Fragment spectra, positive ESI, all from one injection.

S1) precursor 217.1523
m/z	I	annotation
70.065	21.5	C4H8N+
72.079	100.0	C4H10N+
74.059	8.5	C3H8NO+
84.043	12.5	C4H6NO+
84.080	35.0	C5H10N+
86.094	17.2	C5H12N+
87.043	8.1	C4H7O2+
98.092	6.2
101.057	5.7
109.072	7.5
110.071	5.6
111.052	8.9
112.075	5.0	C6H10NO+
116.067	35.8
118.083	6.3
119.020	5.6
122.081	5.5	C4H12NO3+ loss of C6H9N
130.065	5.0
130.083	6.2
133.074	5.7	C8H9N2+ loss of C2H12O3
138.053	5.7
138.090	5.8	C8H12NO+ loss of C2H9NO2
142.085	5.0	C7H12NO2+ loss of C3H9NO
144.101	8.3	C7H14NO2+ loss of C3H7NO
148.060	7.2
154.118	5.8
156.098	6.4
158.082	5.2
172.072	7.8
172.094	8.9	C8H14NO3+ loss of C2H7N
172.130	6.4	C9H18NO2+ loss of CH3NO
173.070	5.1
173.127	6.8	C8H17N2O2+ loss of C2H4O
198.120	10.2
198.148	9.6
215.138	8.2
Result: C10H21N2O3+; most likely C10H20N2O3 as [M+H]+. No structure assigned. (p = 0.81). Observed at 0.4 min.

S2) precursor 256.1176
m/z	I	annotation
70.063	11.0	C4H8N+
83.060	5.4
84.043	10.4	C4H6NO+
84.080	17.8	C5H10N+
85.064	5.7	C5H9O+
86.094	14.8
108.042	5.7
109.074	8.4
110.068	11.4
111.052	9.7
119.048	5.5	C8H7O+
120.079	6.5	C8H10N+
126.052	83.6	C6H8NO2+
127.038	5.7	C6H7O3+
127.052	6.3	C10H7+
130.084	6.0	C6H12NO2+
136.072	9.4
137.057	11.0	C8H9O2+
138.053	8.5	C7H8NO2+
148.074	6.4	C9H10NO+
148.109	8.5	C10H14N+
152.067	7.2
154.084	6.3	C8H12NO2+
164.071	7.0
164.105	8.0	C10H14NO+ loss of C2H4O4
166.087	6.2
167.084	8.7
178.060	6.0
192.101	45.7	C11H14NO2+ loss of CH2O2 + H2O
209.125	9.8
210.111	100.0	C11H16NO3+ loss of CH2O2
211.115	5.7
237.158	8.5
238.116	7.3
254.140	9.4
256.118	50.3	C12H18NO5+ precursor
Result: Tentative composition C12H18NO5+. (p = 0.69). Observed at 0.6 min.

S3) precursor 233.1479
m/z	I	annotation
70.064	12.7	C4H8N+
72.080	9.2	C4H10N+
74.059	53.9	C3H8NO+
83.047	9.6	C5H7O+
84.044	13.6	C4H6NO+
84.079	24.8	C5H10N+
85.075	9.4	C4H9N2+
86.095	100.0	C5H12N+
91.053	10.1	C7H7+
100.073	24.1	C5H10NO+
101.077	9.3
107.046	10.3
110.069	20.9
112.075	9.6	C6H10NO+
116.050	9.3
116.067	15.5
119.011	9.0
120.077	20.3
130.083	10.2
132.100	48.4	C6H14NO2+
135.090	36.0	C8H11N2+ loss of C2H10O4
136.054	8.5
137.045	17.7
138.054	7.3	C7H8NO2+ loss of C3H13NO2
139.120	51.4	C8H15N2+ loss of C2H6O4
142.119	9.9
144.063	7.3	C6H10NO3+ loss of C4H11NO
145.075	9.7	C9H9N2+ loss of CH12O4
146.062	7.4
152.068	13.6	C8H10NO2+ loss of C2H11NO2
158.080	11.7	C7H12NO3+ loss of C3H9NO
168.102	7.4
185.126	29.3	C9H17N2O2+ loss of CH4O2
186.142	8.2
187.086	12.5
189.071	10.8
Result: Tentative composition C10H21N2O4+. Class: Carboxylic acids and derivatives. (p = 0.75). Observed at 0.5 min.

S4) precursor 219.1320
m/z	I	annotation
60.045	9.2	C2H6NO+
69.068	8.6	C5H9+
72.080	37.2	C4H10N+
84.043	8.0	C4H6NO+
84.079	14.0	C5H10N+
86.094	100.0	C5H12N+
87.099	9.0
91.052	7.1	C7H7+
95.047	9.0	C6H7O+
96.077	8.9
98.021	26.3	C4H4NO2+
103.052	7.6	C8H7+
107.046	10.1
113.058	7.1	C6H9O2+
119.057	12.9
120.077	16.5
121.071	16.0
124.074	24.5	C7H10NO+ loss of C2H9NO3
126.091	6.8	C7H12NO+ loss of C2H7NO3
128.106	8.5	C7H14NO+ loss of C2H5NO3
130.064	24.2	C9H8N+ loss of H11NO4
132.042	15.6
132.100	26.1	C6H14NO2+ loss of C3H5NO2
133.073	7.6
135.091	8.9	C8H11N2+ loss of CH8O4
148.060	13.5	C5H10NO4+ loss of C4H9N
148.107	7.4
157.077	9.5
158.057	11.4
160.070	7.5
172.074	7.6
173.128	9.8
174.091	9.6
184.094	7.0	C9H14NO3+ loss of H2O + NH3
203.088	7.2
217.097	10.6
Result: Tentative composition C9H19N2O4+. Class: Carboxylic acids and derivatives. (p = 0.69). Observed at 0.5 min.

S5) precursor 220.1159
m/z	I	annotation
67.054	9.4	C5H7+
70.064	12.6	C4H8N+
72.080	18.5	C4H10N+
84.079	14.9	C5H10N+
86.095	100.0	C5H12N+
87.100	9.7
90.052	22.8
95.049	18.2	C6H7O+
96.078	17.7
98.021	51.7	C4H4NO2+
100.074	9.6	C5H10NO+
103.052	10.2
112.075	13.2	C6H10NO+
113.057	9.8
118.063	11.2	C8H8N+
119.058	29.6
120.078	40.0
123.089	42.5
124.074	71.8	C7H10NO+ loss of C2H8O4
128.103	11.2
130.063	23.0	C9H8N+ loss of H10O5
132.042	18.7	C8H6NO+ loss of CH12O4
132.065	10.7	C5H10NO3+ loss of C4H8O2
132.099	26.8
137.104	10.7
142.082	22.9
146.058	10.1
146.081	10.7	C6H12NO3+ loss of C3H6O2
157.074	13.4
158.056	14.6
160.097	10.4
176.069	12.2
176.107	9.7
184.097	17.8
202.107	16.6
218.080	27.9
Result: Likely pantothenic acid, CC(C)(CO)C(O)C(=O)NCCC(=O)O or a close isomer (C9H17NO5, [M+H]+). (p = 0.90). Observed at 0.5 min.
Structure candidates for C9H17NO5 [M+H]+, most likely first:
- pantothenic acid, CC(C)(CO)C(O)C(=O)NCCC(=O)O 0.11
- something else 0.89

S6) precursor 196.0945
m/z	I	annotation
84.078	9.1
85.075	4.7
92.046	7.0
94.063	14.9	C6H8N+
96.042	100.0	C5H6NO+
107.070	30.9	C4H11O3+ loss of C6H3N
108.078	7.2
110.056	5.5
110.096	6.8	C7H12N+ loss of C3H2O3
118.064	4.9	C8H8N+ loss of C2H6O3
120.079	6.4	C8H10N+ loss of C2H4O3
121.072	8.4
122.085	4.8
124.032	4.6
132.078	5.8	C9H10N+ loss of CH2O2 + H2O
133.070	6.2
134.055	4.8
135.087	6.1
137.078	4.7
137.103	8.2
138.961	6.0
148.075	6.6	C9H10NO+ loss of CH4O2
149.077	6.6
150.090	8.1	C9H12NO+ loss of CH2O2
152.014	5.1
194.114	9.9
196.095	19.8	C10H14NO3+ precursor
Result: C10H14NO3+; most likely C10H13NO3 as [M+H]+. No structure assigned. This scan alone may not settle the call. (p = 0.78). Observed at 0.3 min.

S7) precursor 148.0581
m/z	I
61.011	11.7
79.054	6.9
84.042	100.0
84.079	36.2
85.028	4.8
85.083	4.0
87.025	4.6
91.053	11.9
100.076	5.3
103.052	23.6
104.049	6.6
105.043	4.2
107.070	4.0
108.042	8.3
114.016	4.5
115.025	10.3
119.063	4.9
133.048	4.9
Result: Mass differences fit CH2O2 + H2O to 84.042. Observed at 0.4 min.

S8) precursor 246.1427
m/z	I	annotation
70.064	9.9	C4H8N+
72.079	29.7	C4H10N+
82.063	16.2
84.042	52.8	C4H6NO+
84.079	27.1	C5H10N+
85.038	16.6	C3H5N2O+
86.058	8.9	C4H8NO+
86.095	49.7	C5H12N+
87.054	15.0	C3H7N2O+
96.080	21.0	C6H10N+
98.022	14.9	C4H4NO2+
100.074	50.3	C5H10NO+
101.058	25.4	C5H9O2+
110.021	51.8
113.105	59.7	C6H13N2+
116.069	11.1	C5H10NO2+
120.078	17.6	C8H10N+
124.037	33.4	C6H6NO2+
124.074	9.4	C7H10NO+
132.099	11.7
138.092	16.7
141.100	100.0	C7H13N2O+
143.116	9.3	C7H15N2O+
146.092	12.0	C5H12N3O2+
152.071	9.2
155.115	10.2	C8H15N2O+ loss of C2H5NO3
166.084	43.3	C9H12NO2+ loss of CH8N2O2
183.110	14.8	C9H15N2O2+ loss of CH5NO2
184.042	9.1
184.094	13.8	C9H14NO3+ loss of CH6N2O
187.103	13.6
198.120	9.2	C9H16N3O2+ loss of CH4O2
200.069	13.8
212.089	12.8
244.128	10.6
246.143	52.7	C10H20N3O4+ precursor
Result: Tentatively Asn-Leu, CC(C)CC(NC(=O)C(N)CC(N)=O)C(=O)O or a related isomer (C10H19N3O4, [M+H]+). Class: Carboxylic acids and derivatives. (p = 0.55). Observed at 0.5 min.
Structure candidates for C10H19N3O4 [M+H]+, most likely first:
- Asn-Leu, CC(C)CC(NC(=O)C(N)CC(N)=O)C(=O)O 0.55
- something else 0.45

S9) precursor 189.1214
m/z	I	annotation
70.066	9.6
72.079	23.2	C4H10N+
82.064	5.3	C5H8N+
84.042	9.3
84.080	26.4	C5H10N+
86.095	100.0	C5H12N+
87.097	7.2
91.053	5.2	C7H7+ loss of CH10N2O3
94.061	4.0
96.080	7.0	C6H10N+ loss of C2H7NO3
100.072	10.6
103.053	5.1
111.043	3.9
115.049	4.2	C4H7N2O2+ loss of C4H10O
117.040	3.9
118.082	5.8
119.056	4.1
120.077	7.7
126.087	10.1
130.084	8.0	C6H12NO2+ loss of C2H5NO
131.062	3.9
132.075	6.8
132.098	7.3
142.066	20.2
142.121	13.2
143.074	6.1
143.116	12.9	C7H15N2O+ loss of CH2O2
144.078	4.6
144.099	4.1	C7H14NO2+ loss of CH3NO
147.114	5.7
148.071	5.0
154.122	4.6
159.057	6.0
160.073	19.7
164.065	4.1
172.126	4.5
Result: C8H17N2O3+; most likely C8H16N2O3 as [M+H]+. No structure assigned. Class: Carboxylic acids and derivatives. (p = 0.77). Observed at 0.5 min.

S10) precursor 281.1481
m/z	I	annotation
70.064	4.9	C4H8N+
72.080	3.9
83.055	3.8
84.079	9.3	C5H10N+
91.053	19.6	C7H7+
101.058	7.7	C5H9O2+
110.068	7.4
116.068	8.0	C5H10NO2+
119.047	19.8	C8H7O+
120.078	14.4	C8H10N+
121.071	4.3
123.042	23.3	C7H7O2+
123.077	6.5
129.100	5.0	C6H13N2O+
132.078	4.1	C9H10N+
134.059	3.9
134.094	5.0	C9H12N+
135.090	8.4	C8H11N2+
136.073	100.0	C8H10NO+
137.075	10.1
147.088	3.7
151.085	3.7
161.068	3.8
162.089	4.3	C10H12NO+
163.084	4.7	C9H11N2O+
165.051	4.2
165.100	3.6
175.084	3.7
180.102	3.8
181.096	7.4	C9H13N2O2+
183.112	10.2	C9H15N2O2+ loss of C5H6O2
191.114	3.5
195.109	3.9
261.123	4.0
279.132	6.7
281.148	11.9	C14H21N2O4+ precursor
Result: Tentatively Tyrosyl-Valine, CC(C)C(NC(=O)C(N)Cc1ccc(O)cc1)C(=O)O or a related isomer (C14H20N2O4, [M+H]+). Class: Carboxylic acids and derivatives. (p = 0.51). Observed at 0.6 min.
Structure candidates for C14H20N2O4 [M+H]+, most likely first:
- Tyrosyl-Valine, CC(C)C(NC(=O)C(N)Cc1ccc(O)cc1)C(=O)O 0.51
- Val-Tyr, CC(C)C(N)C(=O)NC(Cc1ccc(O)cc1)C(=O)O 0.04
- something else 0.45

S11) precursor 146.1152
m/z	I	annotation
70.064	5.7	C4H8N+ loss of C3H8O2
84.043	43.7	C4H6NO+ loss of C3H10O
84.079	100.0	C5H10N+ loss of C2H6O2
85.082	7.9
87.042	14.1	C4H7O2+ loss of C3H9N
91.055	8.3
98.095	11.7	C6H12N+ loss of CH4O2
102.051	10.4
113.026	25.5
114.028	5.5
126.034	11.4
128.102	5.8
144.098	6.1
146.116	7.1	C7H16NO2+ precursor
Result: Tentative composition C7H16NO2+. (p = 0.90). Observed at 0.4 min.

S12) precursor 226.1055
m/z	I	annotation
83.048	15.9	C5H7O+
84.079	7.4	C5H10N+
96.041	13.0
101.058	11.2	C5H9O2+
106.064	7.3	C7H8N+
107.058	7.7
108.042	53.2	C6H6NO+
108.077	7.7
109.074	10.5
110.068	9.3
111.042	9.4	C6H7O2+
112.048	16.9
120.078	8.6
122.082	6.8
124.073	14.8
125.067	7.5
126.052	100.0	C6H8NO2+
127.038	16.9	C6H7O3+ loss of C5H9NO
127.083	6.6
133.075	8.9
136.091	9.7
137.042	7.5
137.067	6.6
137.105	11.9
150.053	7.4	C8H8NO2+ loss of C3H8O2
152.071	11.0
160.077	6.7
162.088	9.7	C10H12NO+ loss of CH2O2 + H2O
166.087	8.2
178.082	14.2
179.115	7.6
180.099	12.4	C10H14NO2+ loss of CH2O2
206.088	7.4
208.095	18.6	C11H14NO3+ loss of H2O
224.124	26.3
226.106	54.7	C11H16NO4+ precursor
Result: Tentative composition C11H16NO4+. (p = 0.80). Observed at 0.4 min.

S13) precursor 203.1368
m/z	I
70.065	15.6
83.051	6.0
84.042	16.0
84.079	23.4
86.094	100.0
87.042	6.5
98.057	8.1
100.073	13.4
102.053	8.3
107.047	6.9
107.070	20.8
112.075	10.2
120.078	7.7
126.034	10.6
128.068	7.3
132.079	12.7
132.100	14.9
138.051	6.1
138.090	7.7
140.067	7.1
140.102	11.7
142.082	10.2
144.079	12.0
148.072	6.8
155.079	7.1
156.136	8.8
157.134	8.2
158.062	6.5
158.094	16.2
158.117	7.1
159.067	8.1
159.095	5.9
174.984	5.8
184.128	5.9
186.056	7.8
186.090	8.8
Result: Tentative composition C9H19N2O3+. Observed at 0.4 min.

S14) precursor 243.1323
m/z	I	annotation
70.063	14.2
83.049	12.0	C5H7O+
84.043	46.6	C4H6NO+
84.080	21.3	C5H10N+
86.095	56.4	C5H12N+
96.079	13.0	C6H10N+
100.074	59.8	C5H10NO+
101.057	13.9	C5H9O2+
110.021	57.7	C5H4NO2+
110.068	33.4
113.105	34.8	C6H13N2+
116.068	11.8
120.079	15.7	C8H10N+
121.074	14.0	C7H9N2+
123.051	12.6
124.036	19.7
124.074	22.1	C7H10NO+
126.089	39.8	C7H12NO+
127.047	60.8
129.099	19.8
130.085	12.1	C6H12NO2+
138.089	14.9	C8H12NO+
141.100	73.0	C7H13N2O+
145.095	11.8	C6H13N2O2+ loss of C5H6O2
149.067	12.8
152.072	15.0
164.081	18.6
166.084	38.9	C9H12NO2+ loss of C2H7NO2
178.093	18.7
180.101	12.1	C10H14NO2+ loss of CH5NO2
183.111	20.1	C9H15N2O2+ loss of C2H4O2
196.108	14.9
197.125	10.9	C10H17N2O2+ loss of CH2O2
214.126	11.2
224.092	12.4
241.153	100.0
Result: Ion formula C11H19N2O4+; adduct and structure open. This scan alone may not settle the call. (p = 0.97). Observed at 0.5 min.

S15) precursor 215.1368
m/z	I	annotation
70.064	39.9	C4H8N+
72.080	75.4	C4H10N+
82.064	10.8	C5H8N+
83.059	8.8	C4H7N2+
84.078	54.0
86.096	19.1	C5H12N+
94.063	16.1
95.055	15.3
96.080	16.8	C6H10N+
102.052	7.8
106.062	8.3
109.073	9.7	C6H9N2+
110.066	14.5
116.068	100.0	C5H10NO2+ loss of C5H9NO
120.064	7.6	C4H10NO3+ loss of C6H9N
120.079	15.7	C8H10N+ loss of C2H9NO3
121.071	15.2
122.069	11.2
124.073	12.5	C7H10NO+ loss of C3H9NO2
125.069	21.9	C6H9N2O+ loss of C4H10O2
127.084	10.8	C6H11N2O+ loss of C4H8O2
128.070	8.0	C6H10NO2+ loss of C4H9NO
130.082	12.0
133.074	26.6	C8H9N2+ loss of C2H10O3
136.070	7.7
138.086	24.1
151.087	9.9
152.067	14.5
154.085	10.5	C8H12NO2+ loss of C2H7NO
159.088	17.5
168.103	13.8
170.078	17.9
177.099	12.4
196.100	8.9
198.150	8.0
215.138	11.8	C10H19N2O3+ precursor
Result: C10H19N2O3+; most likely C10H18N2O3 as [M+H]+. No structure assigned. Class: Carboxylic acids and derivatives. This scan alone may not settle the call. (p = 0.90). Observed at 0.5 min.

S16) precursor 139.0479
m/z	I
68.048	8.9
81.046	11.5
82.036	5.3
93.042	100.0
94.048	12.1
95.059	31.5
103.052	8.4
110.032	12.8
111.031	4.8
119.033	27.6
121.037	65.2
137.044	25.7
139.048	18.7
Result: Mass differences fit H2O to 121.037, CO2 to 95.059, CH2O2 to 93.042. Low-mass fragments fit 110.032 C4H4N3O+. Observed at 0.3 min.

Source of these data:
Organism or sample type: Homo sapiens
Mass spectrometer: maXis
Preparation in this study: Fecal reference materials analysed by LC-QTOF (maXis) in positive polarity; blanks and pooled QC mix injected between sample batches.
Material: homogenized human fecal material
Method: positive polarity, maXis Q-TOF
Title: NIST Human Fecal Material Standards Positive Polarity Q-TOF
Keywords: Fecal, Stool, Omnivore Fecal Material, Vegan Fecal Material
Repository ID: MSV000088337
